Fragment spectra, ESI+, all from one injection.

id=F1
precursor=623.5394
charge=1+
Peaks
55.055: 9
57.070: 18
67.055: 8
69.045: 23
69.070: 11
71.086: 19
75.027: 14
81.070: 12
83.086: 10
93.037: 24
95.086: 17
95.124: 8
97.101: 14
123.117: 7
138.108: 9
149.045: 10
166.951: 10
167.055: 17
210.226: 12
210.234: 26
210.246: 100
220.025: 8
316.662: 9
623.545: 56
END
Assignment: Fragments with one fitting formula: 149.045 C5H9O5+, 123.117 C9H15+, 97.101 C7H13+, 95.086 C7H11+, 83.086 C6H11+, 81.070 C6H9+, 71.086 C5H11+, 69.070 C5H9+, 69.045 C3H5N2+, 67.055 C5H7+. Retention 24.1 min. Collision energy 30.

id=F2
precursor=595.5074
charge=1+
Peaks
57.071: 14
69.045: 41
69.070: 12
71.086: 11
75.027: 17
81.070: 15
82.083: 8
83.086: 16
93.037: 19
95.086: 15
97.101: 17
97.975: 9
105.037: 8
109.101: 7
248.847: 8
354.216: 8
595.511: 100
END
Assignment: Fragments with one fitting formula: 109.101 C8H13+, 97.101 C7H13+, 95.086 C7H11+, 83.086 C6H11+, 81.070 C6H9+, 71.086 C5H11+, 69.070 C5H9+, 69.045 C3H5N2+. Retention 24.1 min. Collision energy 30.

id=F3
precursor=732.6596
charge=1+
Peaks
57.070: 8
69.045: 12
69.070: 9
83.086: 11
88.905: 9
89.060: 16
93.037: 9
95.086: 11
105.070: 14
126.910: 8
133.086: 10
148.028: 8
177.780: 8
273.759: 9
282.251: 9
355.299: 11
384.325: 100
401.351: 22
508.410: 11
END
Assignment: Fragments with one fitting formula: 133.086 C6H13O3+, 105.070 C8H9+, 95.086 C7H11+, 89.060 C4H9O2+, 83.086 C6H11+, 69.070 C5H9+. Often a marker: 89.060 (polyethylene glycol unit); isomers are possible. Retention 24.1 min. Collision energy 30.

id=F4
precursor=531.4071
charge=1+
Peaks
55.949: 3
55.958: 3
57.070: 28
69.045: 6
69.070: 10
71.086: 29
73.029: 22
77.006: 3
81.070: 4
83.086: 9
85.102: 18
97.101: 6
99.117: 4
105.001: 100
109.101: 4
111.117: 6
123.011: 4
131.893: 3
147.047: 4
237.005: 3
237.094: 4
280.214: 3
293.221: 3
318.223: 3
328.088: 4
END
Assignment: Likely CCCCCCCCCCCCOC(=O)CCSCCC(=O)OCCCCCCC(O)CCCCC or a close isomer (C30H58O5S, [M+H]+). Class: Carboxylic acids and derivatives. Retention 24.1 min. Collision energy 30.
Peak assignments: 57.070 C4H9+ | 69.070 C5H9+ | 71.086 C5H11+ | 73.029 C3H5O2+ | 81.070 C6H9+ | 83.086 C6H11+ | 85.102 C6H13+ | 97.101 C7H13+ | 105.001 C3H5O2S+ | 111.117 C8H15+ | 123.011 C3H7O3S+ | 147.047 C6H11O2S+
Chance of each structure for C30H58O5S [M+H]+: Didodecyl 3,3'-sulphinylbispropionate, CCCCCCCCCCCCOC(=O)CC[S+]([O-])CCC(=O)OCCCCCCCCCCCC (30%) | CCCCCCCCCCCCOC(=O)CCSCCC(=O)OCCCCCCC(O)CCCCC (5%) | CCCCCCCCCCCCOC(=O)CCSCC(O)C(=O)OCCCCCCCCCCCC (4%) | CC(C)CCCCCCCCCOC(=O)CC[S+]([O-])CCC(=O)OCCCCCCCCCC(C)C (in silico) (3%) | CCCCCCCCCCCCOC(=O)CCSCCC(=O)OCCCCCCCCCCCCO (in silico) (3%) | none of these (55%)

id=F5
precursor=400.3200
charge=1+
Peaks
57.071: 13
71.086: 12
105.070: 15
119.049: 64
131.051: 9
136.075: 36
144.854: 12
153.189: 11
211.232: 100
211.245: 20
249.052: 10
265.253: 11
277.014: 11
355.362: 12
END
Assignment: Fragments with one fitting formula: 136.075 C8H10NO+, 105.070 C8H9+, 71.086 C5H11+. Often a marker: 136.075 (tyrosine immonium); isomers are possible. Retention 24.1 min. Collision energy 30.

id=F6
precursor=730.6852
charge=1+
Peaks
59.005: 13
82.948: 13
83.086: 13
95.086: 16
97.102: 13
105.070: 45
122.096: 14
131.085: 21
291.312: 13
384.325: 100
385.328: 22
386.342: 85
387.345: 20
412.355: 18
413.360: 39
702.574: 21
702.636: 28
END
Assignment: Fragments with one fitting formula: 131.085 C10H11+, 122.096 C8H12N+, 105.070 C8H9+, 97.102 C7H13+, 95.086 C7H11+, 83.086 C6H11+. Retention 24.1 min. Collision energy 30.

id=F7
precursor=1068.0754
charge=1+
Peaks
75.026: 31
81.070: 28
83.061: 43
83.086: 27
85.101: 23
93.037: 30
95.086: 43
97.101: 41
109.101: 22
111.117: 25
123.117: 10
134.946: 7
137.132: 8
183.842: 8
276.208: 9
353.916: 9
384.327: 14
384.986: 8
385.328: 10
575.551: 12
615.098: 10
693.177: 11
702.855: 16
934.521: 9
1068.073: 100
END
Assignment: Fragments with one fitting formula: 137.132 C10H17+, 123.117 C9H15+, 111.117 C8H15+, 109.101 C8H13+, 97.101 C7H13+, 95.086 C7H11+, 85.101 C6H13+, 83.086 C6H11+, 83.061 C4H7N2+, 81.070 C6H9+. Retention 24.1 min. Collision energy 30.

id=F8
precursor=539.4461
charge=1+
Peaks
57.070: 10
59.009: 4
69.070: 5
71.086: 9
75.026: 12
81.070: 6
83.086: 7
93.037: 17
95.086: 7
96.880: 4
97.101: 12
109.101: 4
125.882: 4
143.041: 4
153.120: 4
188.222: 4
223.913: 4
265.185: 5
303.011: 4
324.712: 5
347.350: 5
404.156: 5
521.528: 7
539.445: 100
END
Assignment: Fragments with one fitting formula: 109.101 C8H13+, 97.101 C7H13+, 95.086 C7H11+, 83.086 C6H11+, 81.070 C6H9+, 71.086 C5H11+, 69.070 C5H9+, 57.070 C4H9+. Retention 24.1 min. Collision energy 30.

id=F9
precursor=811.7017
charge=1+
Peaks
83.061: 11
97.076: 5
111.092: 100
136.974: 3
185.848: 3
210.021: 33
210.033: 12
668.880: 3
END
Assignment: Fragments with one fitting formula: 111.092 C6H11N2+, 83.061 C4H7N2+. Retention 24.1 min. Collision energy 30.

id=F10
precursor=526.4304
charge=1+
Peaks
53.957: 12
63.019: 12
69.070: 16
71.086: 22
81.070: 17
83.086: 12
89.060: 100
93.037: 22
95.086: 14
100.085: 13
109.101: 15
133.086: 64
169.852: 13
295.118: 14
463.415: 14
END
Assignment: Tentative composition C27H60NO8+. Retention 24.1 min. Collision energy 30.
Peak assignments: 69.070 C5H9+ | 71.086 C5H11+ | 81.070 C6H9+ | 83.086 C6H11+ | 95.086 C7H11+ | 109.101 C8H13+
Chance of each structure for C27H56O8 [M+NH4]+: CCCCCCCCCCCCCOCCOCCOCCOCCOCCOCCOCCO (18%) | CCCCCCCCOCCOCCOCCOCCOCCOCCOCCOCCCCC (7%) | none of these (75%)

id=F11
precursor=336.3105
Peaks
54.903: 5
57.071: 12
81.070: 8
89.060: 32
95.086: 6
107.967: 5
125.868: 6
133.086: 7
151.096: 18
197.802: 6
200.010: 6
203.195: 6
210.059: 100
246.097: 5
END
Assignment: The ion is C18H42NO4+. A better scan would help confirm this. Some main peaks are unassigned, so the spectrum may be mixed. Retention 24.1 min. Collision energy 30.

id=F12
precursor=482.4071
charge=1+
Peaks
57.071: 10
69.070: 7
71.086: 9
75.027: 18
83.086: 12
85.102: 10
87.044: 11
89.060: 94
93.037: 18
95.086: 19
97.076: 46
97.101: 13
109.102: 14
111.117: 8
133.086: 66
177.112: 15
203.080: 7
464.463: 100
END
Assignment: Fragments with one fitting formula: 133.086 C6H13O3+, 111.117 C8H15+, 109.102 C8H13+, 97.101 C7H13+, 97.076 C5H9N2+, 95.086 C7H11+, 89.060 C4H9O2+, 87.044 C4H7O2+, 85.102 C6H13+, 83.086 C6H11+, 71.086 C5H11+, 69.070 C5H9+. Often a marker: 133.086 (polyethylene glycol unit), 89.060 (polyethylene glycol unit); isomers are possible. The spectrum may be mixed. Retention 24.1 min. Collision energy 30.

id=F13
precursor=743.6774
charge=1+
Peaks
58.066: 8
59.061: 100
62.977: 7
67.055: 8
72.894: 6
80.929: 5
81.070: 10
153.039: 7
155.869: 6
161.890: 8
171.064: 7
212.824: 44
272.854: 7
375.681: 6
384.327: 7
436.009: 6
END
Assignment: Fragments with one fitting formula: 81.070 C6H9+, 67.055 C5H7+, 58.066 C3H8N+. Retention 24.2 min. Collision energy 30.

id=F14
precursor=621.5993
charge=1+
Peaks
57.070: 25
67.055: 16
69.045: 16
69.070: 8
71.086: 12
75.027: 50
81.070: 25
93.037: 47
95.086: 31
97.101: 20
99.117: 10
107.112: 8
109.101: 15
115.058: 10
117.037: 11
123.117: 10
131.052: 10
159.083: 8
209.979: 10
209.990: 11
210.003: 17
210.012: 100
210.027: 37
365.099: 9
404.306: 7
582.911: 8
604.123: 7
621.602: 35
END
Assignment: Fragments with one fitting formula: 123.117 C9H15+, 109.101 C8H13+, 99.117 C7H15+, 97.101 C7H13+, 95.086 C7H11+, 81.070 C6H9+, 71.086 C5H11+, 69.070 C5H9+, 69.045 C3H5N2+, 67.055 C5H7+. Retention 24.1 min. Collision energy 30.

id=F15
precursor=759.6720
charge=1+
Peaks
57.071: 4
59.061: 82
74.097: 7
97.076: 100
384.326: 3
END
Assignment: Fragments with one fitting formula: 97.076 C5H9N2+, 74.097 C4H12N+. The spectrum may be mixed. Retention 24.1 min. Collision energy 30.

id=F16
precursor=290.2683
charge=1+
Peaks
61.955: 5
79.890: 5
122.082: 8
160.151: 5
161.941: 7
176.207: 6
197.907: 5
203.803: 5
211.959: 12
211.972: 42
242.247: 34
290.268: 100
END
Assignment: Tentative composition C16H36NO3+. Retention 24.1 min. Collision energy 30.

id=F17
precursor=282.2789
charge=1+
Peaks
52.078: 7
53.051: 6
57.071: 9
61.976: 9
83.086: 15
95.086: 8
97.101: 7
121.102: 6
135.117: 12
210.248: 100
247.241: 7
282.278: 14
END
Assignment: Tentative composition C18H36NO+. Some main peaks are unassigned, so the spectrum may be mixed. Retention 24.2 min. Collision energy 30.

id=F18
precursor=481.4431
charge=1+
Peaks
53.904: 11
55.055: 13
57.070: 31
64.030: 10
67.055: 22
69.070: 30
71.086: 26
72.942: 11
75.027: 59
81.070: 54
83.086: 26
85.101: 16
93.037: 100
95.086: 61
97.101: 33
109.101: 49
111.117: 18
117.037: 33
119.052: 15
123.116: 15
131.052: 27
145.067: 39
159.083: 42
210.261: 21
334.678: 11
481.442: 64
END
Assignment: Ranked ion formulas (unconfirmed): C31H61OS+ (81% of fragment height). Top candidate: [M+H]+ of C31H60OS. If C31H61OS+: fragment formulas: 159.083 C8H15OS+, 145.067 C7H13OS+, 131.052 C6H11OS+, 123.116 C9H15+, 119.052 C5H11OS+, 117.037 C5H9OS+, 111.117 C8H15+, 109.101 C8H13+, 97.101 C7H13+, 95.086 C7H11+, 93.037 C3H9OS+, 85.101 C6H13+, 83.086 C6H11+, 81.070 C6H9+, 75.027 C3H7S+, 71.086 C5H11+, 69.070 C5H9+, 67.055 C5H7+, 57.070 C4H9+, 55.055 C4H7+. Retention 24.1 min. Collision energy 30.

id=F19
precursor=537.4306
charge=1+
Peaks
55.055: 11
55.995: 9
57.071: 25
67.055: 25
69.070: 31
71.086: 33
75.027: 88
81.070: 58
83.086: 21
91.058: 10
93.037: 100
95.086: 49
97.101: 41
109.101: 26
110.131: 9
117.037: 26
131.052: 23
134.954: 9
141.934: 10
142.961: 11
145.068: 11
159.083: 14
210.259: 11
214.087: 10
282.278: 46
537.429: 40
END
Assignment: Fragments with one fitting formula: 109.101 C8H13+, 97.101 C7H13+, 95.086 C7H11+, 83.086 C6H11+, 81.070 C6H9+, 71.086 C5H11+, 69.070 C5H9+, 67.055 C5H7+, 55.055 C4H7+. The spectrum may be mixed. Retention 24.0 min. Collision energy 30.

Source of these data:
Acquired on: Thermo Q Exactive HF-X Orbitrap
Sample metadata: method: reversed phase C30, polarity switching; run type: pooled QC; material: Blood (plasma); sec fraction: QC Pool; chromatography: Reversed phase; Thermo Accucore C30 (150 x 2.1 mm, 2.6 µm); sample source: Plasma VLDL Fraction
Study: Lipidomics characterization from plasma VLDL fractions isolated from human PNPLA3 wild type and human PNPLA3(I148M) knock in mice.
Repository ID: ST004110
